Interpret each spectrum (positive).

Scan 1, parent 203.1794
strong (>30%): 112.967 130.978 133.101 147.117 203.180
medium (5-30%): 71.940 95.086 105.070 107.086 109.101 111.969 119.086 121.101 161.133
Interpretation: The ion is C15H23+. Retention 7.7 min.
Assigned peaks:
  203.180 = precursor
  161.133 = C12H17+ (C3H6 lost)
  147.117 = C11H15+ (C4H8 lost)
  133.101 = C10H13+ (C5H10 lost)
  121.101 = C9H13+ (C6H10 lost)
  119.086 = C9H11+ (C6H12 lost)
  109.101 = C8H13+ (C7H10 lost)
  107.086 = C8H11+ (C7H12 lost)
  105.070 = C8H9+ (C7H14 lost)
  95.086 = C7H11+

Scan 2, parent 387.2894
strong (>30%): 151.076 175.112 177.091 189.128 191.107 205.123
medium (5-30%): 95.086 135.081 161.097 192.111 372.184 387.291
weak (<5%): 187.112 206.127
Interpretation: Tentative composition C25H39O3+. Retention 7.4 min.
Assigned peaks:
  387.291 = precursor
  205.123 = C13H17O2+
  191.107 = C12H15O2+
  189.128 = C13H17O+
  177.091 = C11H13O2+
  175.112 = C12H15O+
  161.097 = C11H13O+
  151.076 = C9H11O2+
  135.081 = C9H11O+
  95.086 = C7H11+
Ranked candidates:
  11'-Carboxy-gamma-chromanol, Cc1c(O)cc2c(c1C)OC(C)(CCCC(C)CCCC(C)CCC(=O)O)CC2 as [M+H-H2O]+, p=0.25
  CC(=O)C(C)CCCC(C)=CCCC1(C)CCc2c(C)c(O)c(C)c(C)c2O1 as [M+H]+, p=0.06
  other, p=0.69

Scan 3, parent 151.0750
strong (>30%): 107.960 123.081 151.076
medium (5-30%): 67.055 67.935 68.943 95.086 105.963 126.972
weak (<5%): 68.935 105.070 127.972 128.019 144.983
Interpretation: Tentative composition C9H11O2+. Retention 7.4 min.

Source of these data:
Source: Homo sapiens
Mass spectrometer: Q Exactive
Material: feces
Method: C18 RP-UHPLC Q Exactive positive
Project: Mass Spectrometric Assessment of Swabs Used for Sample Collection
Tags: Swab, metabolomics, GNPS, feces
Accession: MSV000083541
